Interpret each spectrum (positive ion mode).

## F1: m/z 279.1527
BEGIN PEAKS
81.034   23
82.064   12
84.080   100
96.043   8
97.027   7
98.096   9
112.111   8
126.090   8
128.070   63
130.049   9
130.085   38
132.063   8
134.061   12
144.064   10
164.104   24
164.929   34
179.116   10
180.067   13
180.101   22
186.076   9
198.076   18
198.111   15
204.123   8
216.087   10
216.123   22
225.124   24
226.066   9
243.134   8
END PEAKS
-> [M+H]+ of C11H22N2O6; best candidate, uncertain: NC(CCCCNCC(=O)C(O)C(O)CO)C(=O)O. Likely class: Carboxylic acids and derivatives. Retention time: 0.2 min.
Candidates for C11H22N2O6 [M+H]+, with the chance of each: NC(CCCCNCC(=O)C(O)C(O)CO)C(=O)O, p=0.67; NC(CCCCNCC1(O)OCC(O)C1O)C(=O)O, p=0.03; something else, p=0.30
Annotated peaks: 81.034: C5H5O+ (loss of C6H18N2O5); 82.064: C5H8N+ (loss of C6H15NO6); 84.080: C5H10N+ (loss of C6H13NO6); 96.043: C5H6NO+ (loss of C6H17NO5); 97.027: C5H5O2+ (loss of C6H18N2O4); 98.096: C6H12N+ (loss of C5H11NO6); 112.111: C7H14N+ (loss of C4H9NO6); 126.090: C7H12NO+ (loss of C4H11NO5); 128.070: C6H10NO2+ (loss of C5H13NO4); 130.049: C5H8NO3+ (loss of C6H15NO3); 130.085: C6H12NO2+ (loss of C5H11NO4); 144.064: C6H10NO3+ (loss of C5H13NO3); 179.116: C10H15N2O+ (loss of CH8O5); 180.101: C10H14NO2+ (loss of CH9NO4); 186.076: C8H12NO4+ (loss of C3H11NO2); 198.076: C9H12NO4+ (loss of C2H11NO2); 198.111: C10H16NO3+ (loss of CH7NO3)

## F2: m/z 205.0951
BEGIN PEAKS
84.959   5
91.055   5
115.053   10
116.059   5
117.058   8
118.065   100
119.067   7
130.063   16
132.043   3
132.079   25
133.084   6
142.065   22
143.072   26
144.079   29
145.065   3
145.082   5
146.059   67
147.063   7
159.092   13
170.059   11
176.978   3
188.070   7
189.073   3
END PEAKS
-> [M+H]+ of C11H12N2O2, probably Tryptophan, NC(Cc1c[nH]c2ccccc12)C(=O)O. Likely class: Indoles and derivatives. Retention time: 0.9 min.
Candidates for C11H12N2O2 [M+H]+, with the chance of each: Tryptophan, NC(Cc1c[nH]c2ccccc12)C(=O)O, p=0.72; something else, p=0.28
Annotated peaks: 115.053: C9H7+ (loss of C2H6N2O2); 118.065: C8H8N+ (*c1c[nH]c2ccccc12); 132.079: C9H10N+ (*Cc1c[nH]c2ccccc12); 142.065: C10H8N+ (loss of CH5NO2); 143.072: C10H9N+•; 144.079: C10H10N+ (loss of CH3NO2); 146.059: C9H8NO+ (loss of C2H5NO); 159.092: C10H11N2+ tryptophan immonium; 170.059: C11H8NO+ (loss of H2O + NH3); 188.070: C11H10NO2+ (loss of NH3)

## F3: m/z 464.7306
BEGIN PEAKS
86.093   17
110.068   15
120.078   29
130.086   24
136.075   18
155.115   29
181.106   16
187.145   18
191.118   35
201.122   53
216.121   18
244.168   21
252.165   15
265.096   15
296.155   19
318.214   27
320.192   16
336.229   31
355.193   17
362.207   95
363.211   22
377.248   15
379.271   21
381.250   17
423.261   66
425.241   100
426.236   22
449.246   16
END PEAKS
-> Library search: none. No confident formula. Small ions: 136.075 C8H10NO+, 130.086 C6H12NO2+. Commonly read as 136.075 (tyrosine immonium), though other structures fit. Retention time: 2.6 min.

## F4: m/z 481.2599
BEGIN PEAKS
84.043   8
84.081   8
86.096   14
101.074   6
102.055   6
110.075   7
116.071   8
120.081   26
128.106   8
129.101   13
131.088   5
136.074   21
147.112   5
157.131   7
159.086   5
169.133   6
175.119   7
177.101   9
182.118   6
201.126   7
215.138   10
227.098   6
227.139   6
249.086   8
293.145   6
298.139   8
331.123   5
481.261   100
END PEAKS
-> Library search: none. No confident formula. Small ions: 169.133 C9H17N2O+, 147.112 C6H15N2O2+, 120.081 C8H10N+, 86.096 C5H12N+, 84.043 C4H6NO+. Commonly read as 120.081 (phenylalanine immonium), 86.096 (leucine or isoleucine immonium), 84.043 (glutamate or glutamine fragment), though other structures fit. Retention time: 3.2 min.

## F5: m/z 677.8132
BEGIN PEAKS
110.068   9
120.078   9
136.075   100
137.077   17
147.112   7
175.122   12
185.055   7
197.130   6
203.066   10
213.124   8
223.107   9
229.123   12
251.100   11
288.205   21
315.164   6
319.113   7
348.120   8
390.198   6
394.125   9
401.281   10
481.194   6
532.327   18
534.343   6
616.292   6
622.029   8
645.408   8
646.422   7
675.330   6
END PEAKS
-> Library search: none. No confident formula. Small ions: 147.112 C6H15N2O2+, 136.075 C8H10NO+. Commonly read as 136.075 (tyrosine immonium), though other structures fit. Retention time: 3.7 min.

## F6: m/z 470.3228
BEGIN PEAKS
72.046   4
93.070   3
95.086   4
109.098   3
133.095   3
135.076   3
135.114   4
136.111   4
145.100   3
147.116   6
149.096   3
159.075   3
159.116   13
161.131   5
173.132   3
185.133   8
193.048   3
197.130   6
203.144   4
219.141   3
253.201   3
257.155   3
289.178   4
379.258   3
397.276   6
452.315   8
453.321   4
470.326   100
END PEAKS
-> Ion formula probably C29H44NO4+. Retention time: 4.6 min.
Annotated peaks: 93.070: C7H9+; 95.086: C7H11+; 136.111: C9H14N+; 145.100: C11H13+; 147.116: C11H15+; 159.116: C12H15+; 161.131: C12H17+; 173.132: C13H17+; 193.048: C10H9O4+; 197.130: C15H17+; 289.178: C18H25O3+ (loss of C11H19NO); 397.276: C29H35N+•; 452.315: C29H42NO3+ (loss of H2O); 453.321: C29H43NO3+•; 470.326: precursor

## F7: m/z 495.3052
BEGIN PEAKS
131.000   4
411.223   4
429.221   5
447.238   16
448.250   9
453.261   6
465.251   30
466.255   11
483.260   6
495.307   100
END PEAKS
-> Composition C29H44NaO5+; not identified further. This ion alone may not settle the call. Retention time: 5.2 min.

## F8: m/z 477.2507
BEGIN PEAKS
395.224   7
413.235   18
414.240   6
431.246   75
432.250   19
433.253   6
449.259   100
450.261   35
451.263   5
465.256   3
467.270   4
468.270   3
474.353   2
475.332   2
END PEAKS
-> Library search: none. No confident formula. Mass differences fit CH2O2 to 431.246, CH2O2 + H2O to 413.235. Retention time: 5.4 min.

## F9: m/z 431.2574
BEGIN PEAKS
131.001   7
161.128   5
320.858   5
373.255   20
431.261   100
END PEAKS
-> Likely formula C20H40O8 ([M+Na]+, ion C20H40NaO8+). A better scan would help confirm this. Retention time: 5.8 min.
Candidates for C20H40O8 [M+Na]+, with the chance of each: CCCCCCCCOCCOCCOCCOCCOCCOCC(=O)O, p=0.37; something else, p=0.63

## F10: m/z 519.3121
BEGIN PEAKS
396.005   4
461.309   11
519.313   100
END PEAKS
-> [M+Na]+ of C24H48O10; best candidate, uncertain: CCCCCCCCOCCOCCOCCOCCOCCOCCOCCOCC(=O)O. A better scan would help confirm this. Retention time: 5.9 min.
Candidates for C24H48O10 [M+Na]+, with the chance of each: CCCCCCCCOCCOCCOCCOCCOCCOCCOCCOCC(=O)O, p=0.54; something else, p=0.46
Annotated peaks: 461.309: C24H45O8+ (loss of H3NaO2); 519.313: precursor

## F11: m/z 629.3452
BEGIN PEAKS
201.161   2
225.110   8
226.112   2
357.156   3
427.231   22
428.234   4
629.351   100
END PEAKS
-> Ion formula probably C30H54NaO12+. Retention time: 5.9 min.
Annotated peaks: 225.110: C12H17O4+; 427.231: C22H35O8+; 629.351: precursor

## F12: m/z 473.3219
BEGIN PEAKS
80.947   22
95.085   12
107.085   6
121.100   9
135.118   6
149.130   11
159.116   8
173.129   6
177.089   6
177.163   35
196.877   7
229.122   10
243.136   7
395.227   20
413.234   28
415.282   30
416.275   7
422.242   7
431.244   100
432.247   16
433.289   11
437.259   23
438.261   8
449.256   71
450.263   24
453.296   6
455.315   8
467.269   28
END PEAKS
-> Ion formula probably C29H45O5+. A better scan would help confirm this. Some main peaks are unassigned, so the spectrum may be mixed. Retention time: 6.0 min.

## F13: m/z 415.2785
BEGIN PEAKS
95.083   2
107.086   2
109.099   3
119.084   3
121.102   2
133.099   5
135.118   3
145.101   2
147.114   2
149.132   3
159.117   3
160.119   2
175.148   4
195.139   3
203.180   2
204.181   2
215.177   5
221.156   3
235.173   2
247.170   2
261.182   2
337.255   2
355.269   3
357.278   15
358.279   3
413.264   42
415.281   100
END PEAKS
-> Composition C24H40NaO4+; not identified further. Retention time: 6.0 min.

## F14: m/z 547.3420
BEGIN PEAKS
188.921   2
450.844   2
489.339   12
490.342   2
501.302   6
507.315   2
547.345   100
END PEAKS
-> Likely formula C26H52O10 ([M+Na]+, ion C26H52NaO10+). A better scan would help confirm this. Retention time: 6.6 min.
Candidates for C26H52O10 [M+Na]+, with the chance of each: CCCCCCCCCCOCCOCCOCCOCCOCCOCCOCCOCC(=O)O, p=0.37; something else, p=0.63
Annotated peaks: 501.302: C24H46NaO9+ (loss of C2H6O); 547.345: precursor

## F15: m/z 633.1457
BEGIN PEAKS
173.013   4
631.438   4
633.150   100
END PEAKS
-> Likely siloxane background ion. A better scan would help confirm this. Retention time: 9.0 min.

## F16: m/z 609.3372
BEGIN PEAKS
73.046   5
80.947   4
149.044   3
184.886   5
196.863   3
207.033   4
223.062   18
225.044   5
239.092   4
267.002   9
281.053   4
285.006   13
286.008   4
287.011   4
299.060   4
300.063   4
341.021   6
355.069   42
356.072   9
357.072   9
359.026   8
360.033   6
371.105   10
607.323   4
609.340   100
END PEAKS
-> Likely siloxane background ion. Retention time: 9.0 min.

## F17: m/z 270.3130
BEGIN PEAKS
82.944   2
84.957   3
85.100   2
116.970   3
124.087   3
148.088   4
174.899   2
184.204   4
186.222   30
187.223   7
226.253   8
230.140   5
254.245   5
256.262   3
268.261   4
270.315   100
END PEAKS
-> Composition C18H40N+; not identified further. A better scan would help confirm this. Retention time: 12.2 min.

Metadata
Organism: Mus musculus
Instrument: maXis
Preparation in this study: Samples extracted in 1:1 methanol/water with sulfamethazine, homogenized, dried and resuspended with sulfadimethoxine; C18 reversed-phase UHPLC-MS/MS on a Q-Exactive.
Sample metadata: treatment: control virus (no DREADD) with C21; genotype: TH-Cre; time: day 10 final; material: cecal contents
Tags: mouse, enteric nervous system
Repository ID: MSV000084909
